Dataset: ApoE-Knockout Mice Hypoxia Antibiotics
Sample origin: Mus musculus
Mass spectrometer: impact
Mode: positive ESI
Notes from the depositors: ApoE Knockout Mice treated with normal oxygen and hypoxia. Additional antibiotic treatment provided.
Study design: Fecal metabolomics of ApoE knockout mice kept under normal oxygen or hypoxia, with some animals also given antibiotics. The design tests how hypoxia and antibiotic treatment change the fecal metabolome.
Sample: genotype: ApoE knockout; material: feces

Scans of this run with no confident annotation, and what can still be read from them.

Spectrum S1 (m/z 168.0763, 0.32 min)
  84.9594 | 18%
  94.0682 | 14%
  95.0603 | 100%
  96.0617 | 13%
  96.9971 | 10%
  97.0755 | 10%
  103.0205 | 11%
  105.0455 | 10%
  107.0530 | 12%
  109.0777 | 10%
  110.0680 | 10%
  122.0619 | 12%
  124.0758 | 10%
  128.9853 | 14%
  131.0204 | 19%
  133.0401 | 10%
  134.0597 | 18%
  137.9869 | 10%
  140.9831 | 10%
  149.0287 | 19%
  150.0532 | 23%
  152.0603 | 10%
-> [M+H]+ of C7H9N3O2; best candidate, uncertain: Spinacine, O=C(O)C1Cc2[nH]cnc2CN1. Some main peaks are unassigned, so the spectrum may be mixed.

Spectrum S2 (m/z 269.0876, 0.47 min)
  94.0644 | 4%
  110.0362 | 7%
  110.0698 | 8%
  112.0880 | 4%
  113.0621 | 4%
  120.0785 | 4%
  121.0767 | 4% C7H9N2+
  122.0574 | 4%
  130.0856 | 5%
  134.0941 | 4%
  136.0608 | 12% C4H10NO4+
  137.0456 | 100% C5H5N4O+
  138.0484 | 9%
  138.0808 | 3%
  140.0745 | 3%
  150.0513 | 3%
  152.0571 | 12% C7H8N2O2+•
  164.0318 | 4%
  181.0952 | 4%
  192.0980 | 4%
  197.0615 | 4%
  224.1212 | 6%
-> [M+H]+ of C10H12N4O5; best candidate, uncertain: Allopurinol riboside, OCC1OC(n2ncc3c(O)ncnc32)C(O)C1O. Confidence 0.66.
Ranked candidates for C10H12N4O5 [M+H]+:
Allopurinol riboside, OCC1OC(n2ncc3c(O)ncnc32)C(O)C1O (0.66)
Inosine, O=c1nc[nH]c2c1ncn2C1OC(CO)C(O)C1O (0.28)
none of these (0.06)

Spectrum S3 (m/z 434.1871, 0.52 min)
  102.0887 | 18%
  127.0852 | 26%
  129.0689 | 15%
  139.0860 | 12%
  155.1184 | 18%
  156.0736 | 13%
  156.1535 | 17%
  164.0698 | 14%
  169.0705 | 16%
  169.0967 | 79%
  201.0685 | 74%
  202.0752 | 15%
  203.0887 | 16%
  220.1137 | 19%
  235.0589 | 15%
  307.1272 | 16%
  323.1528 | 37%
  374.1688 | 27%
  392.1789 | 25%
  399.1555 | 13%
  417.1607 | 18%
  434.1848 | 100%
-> Precursor loses NH3 to 417.1607, C2H2O to 392.1789, C2H4O2 to 374.1688. Fragments with one fitting formula: 155.1184 C8H15N2O+.

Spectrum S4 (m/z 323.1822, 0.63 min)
  105.0435 | 5% C6H5N2+
  110.0721 | 6% C5H8N3+
  116.0703 | 4% C5H10NO2+
  120.0458 | 4%
  120.0792 | 5%
  127.0868 | 100% C6H11N2O+
  128.0909 | 7%
  130.0868 | 4% C6H12NO2+
  131.0685 | 4%
  132.0792 | 9%
  148.0403 | 7% C8H6NO2+
  149.0435 | 4%
  150.0540 | 48% C8H8NO2+
  151.0544 | 5%
  163.0601 | 4%
  164.0706 | 8% C9H10NO2+
  176.0695 | 21%
  177.0758 | 4%
  193.0945 | 4%
  219.0766 | 26% C11H11N2O3+
  238.1492 | 4%
  264.1319 | 18% C11H16N6O2+•
-> Tentative composition C14H23N6O3+. Confidence 0.58.

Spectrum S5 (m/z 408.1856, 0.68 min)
  96.0461 | 10%
  110.0702 | 12%
  120.0796 | 100%
  121.0837 | 14%
  127.0550 | 11% C10H7+
  130.0499 | 13% C5H8NO3+
  130.0830 | 12%
  136.0786 | 10%
  147.0769 | 18%
  149.0574 | 15% C7H10NaO2+
  166.0454 | 12% C3H8N3O5+
  166.0865 | 23% C9H12NO2+
  175.0862 | 12% C10H11N2O+
  202.0805 | 12% C5H13N3NaO4+
  217.0981 | 18%
  226.0785 | 12%
  227.0654 | 20%
  234.1116 | 12%
  244.0916 | 15%
  254.1036 | 10%
  267.0975 | 9%
  406.1741 | 9%
-> Ion C16H27N5NaO6+, likely [M+Na]+ of C16H27N5O6; structure open. Another ion of the same compound would help confirm this. Confidence 0.76.

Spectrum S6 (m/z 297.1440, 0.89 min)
  84.0800 | 14% C5H10N+
  106.0664 | 13%
  120.0842 | 18%
  126.0551 | 31% C6H8NO2+
  139.0544 | 14% C11H7+
  139.0879 | 13%
  140.0853 | 12%
  162.0592 | 13%
  164.0985 | 12%
  182.0962 | 12% C13H12N+
  182.1270 | 11%
  191.0322 | 12%
  192.0301 | 13%
  192.1016 | 100% C11H14NO2+
  193.1047 | 31%
  194.1176 | 21% C11H16NO2+
  195.1245 | 11% C11H17NO2+•
  210.1135 | 48% C11H16NO3+ (loss of C3H5NO2)
  232.0614 | 11%
  253.1626 | 13%
  255.1344 | 30% C12H19N2O4+ (loss of C2H2O)
  297.1414 | 30% C14H21N2O5+ (precursor)
-> Tentative composition C14H21N2O5+. Another ion of the same compound would help confirm this. Confidence 0.61.

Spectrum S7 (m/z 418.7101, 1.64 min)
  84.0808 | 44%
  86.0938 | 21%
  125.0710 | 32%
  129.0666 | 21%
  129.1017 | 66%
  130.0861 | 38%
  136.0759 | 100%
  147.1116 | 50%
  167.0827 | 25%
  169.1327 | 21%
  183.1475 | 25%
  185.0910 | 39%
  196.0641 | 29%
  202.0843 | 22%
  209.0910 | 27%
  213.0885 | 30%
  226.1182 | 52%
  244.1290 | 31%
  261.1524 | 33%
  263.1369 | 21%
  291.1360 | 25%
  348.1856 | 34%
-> Fragments with one fitting formula: 147.1116 C6H15N2O2+, 84.0808 C5H10N+. Often a marker: 84.0808 (lysine or pipecolate immonium); isomers are possible.

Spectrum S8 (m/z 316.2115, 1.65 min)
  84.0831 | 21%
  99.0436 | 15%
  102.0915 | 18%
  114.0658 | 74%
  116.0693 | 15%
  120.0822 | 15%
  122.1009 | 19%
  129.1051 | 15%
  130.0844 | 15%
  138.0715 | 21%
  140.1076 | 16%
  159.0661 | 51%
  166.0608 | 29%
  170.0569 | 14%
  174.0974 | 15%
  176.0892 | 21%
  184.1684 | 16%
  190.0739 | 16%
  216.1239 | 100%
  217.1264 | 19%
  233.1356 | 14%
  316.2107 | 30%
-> Ion C16H30NO5+, likely [M+H]+ of C16H29NO5; structure open. Some main peaks are unassigned, so the spectrum may be mixed.

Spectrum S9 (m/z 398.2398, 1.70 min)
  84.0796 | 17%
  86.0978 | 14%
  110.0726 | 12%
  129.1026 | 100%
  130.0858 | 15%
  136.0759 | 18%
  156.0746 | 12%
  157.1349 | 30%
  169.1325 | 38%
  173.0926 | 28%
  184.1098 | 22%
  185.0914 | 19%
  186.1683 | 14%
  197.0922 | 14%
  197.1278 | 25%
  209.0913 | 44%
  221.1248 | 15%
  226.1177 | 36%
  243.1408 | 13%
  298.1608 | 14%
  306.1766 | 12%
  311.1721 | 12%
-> Fragments with one fitting formula: 84.0796 C5H10N+. Often a marker: 84.0796 (lysine or pipecolate immonium); isomers are possible.

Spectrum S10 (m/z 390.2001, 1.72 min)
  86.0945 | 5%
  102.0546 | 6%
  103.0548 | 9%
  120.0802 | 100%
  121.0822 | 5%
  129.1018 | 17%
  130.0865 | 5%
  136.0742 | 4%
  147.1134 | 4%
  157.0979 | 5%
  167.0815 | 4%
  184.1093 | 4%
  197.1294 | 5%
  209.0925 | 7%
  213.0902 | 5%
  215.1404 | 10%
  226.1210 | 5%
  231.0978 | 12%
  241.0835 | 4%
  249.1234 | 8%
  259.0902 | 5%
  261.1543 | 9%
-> Fragments with one fitting formula: 103.0548 C8H7+, 102.0546 C4H8NO2+.

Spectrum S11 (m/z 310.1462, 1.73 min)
  84.0818 | 7% C5H10N+
  100.0207 | 40% C4H6NS+
  105.0002 | 10% C3H5O2S+
  110.0708 | 12%
  113.0565 | 6%
  114.0530 | 6%
  120.0791 | 6%
  134.0601 | 6% C8H8NO+
  136.0753 | 5% C8H10NO+
  146.0268 | 100% C5H8NO2S+
  147.0297 | 14%
  148.0260 | 6%
  165.0570 | 6%
  170.0554 | 5%
  175.1190 | 5%
  184.1117 | 5% C13H14N+
  198.1138 | 5% C10H16NO3+
  206.1069 | 5%
  208.0295 | 5%
  218.1197 | 5% C10H20NO2S+ (loss of C6H4O)
  249.1242 | 9%
  310.1460 | 48% C16H24NO3S+ (precursor)
-> Tentative composition C16H24NO3S+. This scan alone may not settle the call. Confidence 0.81.
Ranked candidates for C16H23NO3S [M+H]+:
CCC(C)(C)c1ccc(OCC2NC(C(=O)O)CS2)cc1 (0.11)
none of these (0.89)

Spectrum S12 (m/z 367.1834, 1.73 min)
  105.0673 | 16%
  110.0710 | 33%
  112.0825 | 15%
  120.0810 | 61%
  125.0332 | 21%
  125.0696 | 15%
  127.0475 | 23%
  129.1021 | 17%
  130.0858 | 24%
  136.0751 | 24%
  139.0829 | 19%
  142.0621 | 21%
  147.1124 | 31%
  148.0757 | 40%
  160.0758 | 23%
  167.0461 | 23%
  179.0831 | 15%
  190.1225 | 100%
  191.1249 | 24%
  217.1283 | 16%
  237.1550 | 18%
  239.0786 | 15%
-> Fragments with one fitting formula: 147.1124 C6H15N2O2+, 120.0810 C8H10N+. Often a marker: 120.0810 (phenylalanine immonium); isomers are possible.

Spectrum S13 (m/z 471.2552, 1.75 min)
  115.0869 | 24% C5H11N2O+
  125.0718 | 26% C6H9N2O+
  184.1070 | 19% C8H14N3O2+
  195.0764 | 89% C9H11N2O3+
  197.1280 | 57% C10H17N2O2+
  198.1225 | 47%
  212.1019 | 25%
  218.0932 | 27% C11H12N3O2+
  226.1182 | 88% C10H16N3O3+
  236.1015 | 24%
  242.1507 | 89% C11H20N3O3+
  243.1336 | 100%
  260.1606 | 34% C11H22N3O4+
  264.0980 | 37% C12H14N3O4+
  281.1250 | 32% C12H17N4O4+
  305.1244 | 21% C16H19NO5+•
  306.1085 | 78% C16H18O6+•
  323.1326 | 50%
  340.1761 | 23%
  357.2117 | 58%
  395.1909 | 19% C18H27N4O6+ (loss of C2H8N2O)
  437.2000 | 43%
-> Ion C20H35N6O7+, likely [M+H]+ of C20H34N6O7; structure open. Confidence 0.84.
Ranked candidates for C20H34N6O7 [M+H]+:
CC(C)CC(NC(=O)C(CCC(N)=O)NC(=O)C1CCCN1C(=O)C(N)CC(N)=O)C(=O)O (in silico) (0.12)
CCC(C)C(NC(=O)C(CCC(N)=O)NC(=O)C1CCCN1C(=O)C(N)CC(N)=O)C(=O)O (in silico) (0.07)
none of these (0.81)

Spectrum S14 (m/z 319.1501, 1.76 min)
  120.0809 | 15% C8H10N+
  126.0660 | 10% C5H8N3O+
  127.0744 | 8% C7H11O2+
  132.0419 | 14% C6H4N4+•
  134.0608 | 10% C8H8NO+
  140.0820 | 10% C6H10N3O+
  150.0565 | 17%
  151.0618 | 11% C6H7N4O+
  202.0951 | 9%
  203.0808 | 10% C11H11N2O2+
  231.0774 | 43% C12H11N2O3+ (loss of C2H8N4)
  233.1383 | 20% C12H17N4O+ (loss of C2H2N2O2)
  241.0368 | 8%
  257.1040 | 9% C13H13N4O2+ (loss of CH6N2O)
  259.1182 | 46% C13H15N4O2+ (loss of CH4N2O)
  260.1216 | 10%
  277.1287 | 100% C13H17N4O3+ (loss of CH2N2)
  278.1315 | 16%
  284.1140 | 24% C14H14N5O2+ (loss of H2O + NH3)
  302.1227 | 46% C14H16N5O3+ (loss of NH3)
  303.1233 | 11%
  319.1510 | 14% C14H19N6O3+ (precursor)
-> Tentative composition C14H19N6O3+. This scan alone may not settle the call. Confidence 0.71.

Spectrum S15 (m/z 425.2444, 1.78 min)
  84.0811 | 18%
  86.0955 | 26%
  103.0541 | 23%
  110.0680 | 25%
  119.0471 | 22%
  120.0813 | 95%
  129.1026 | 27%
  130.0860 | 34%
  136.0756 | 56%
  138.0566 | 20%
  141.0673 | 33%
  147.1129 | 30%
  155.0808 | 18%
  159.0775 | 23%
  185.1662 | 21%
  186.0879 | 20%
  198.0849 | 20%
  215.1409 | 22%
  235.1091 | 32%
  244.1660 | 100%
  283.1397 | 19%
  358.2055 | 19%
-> Fragments with one fitting formula: 120.0813 C8H10N+, 103.0541 C8H7+, 86.0955 C5H12N+, 84.0811 C5H10N+. Often a marker: 120.0813 (phenylalanine immonium), 86.0955 (leucine or isoleucine immonium), 84.0811 (lysine or pipecolate immonium); isomers are possible.
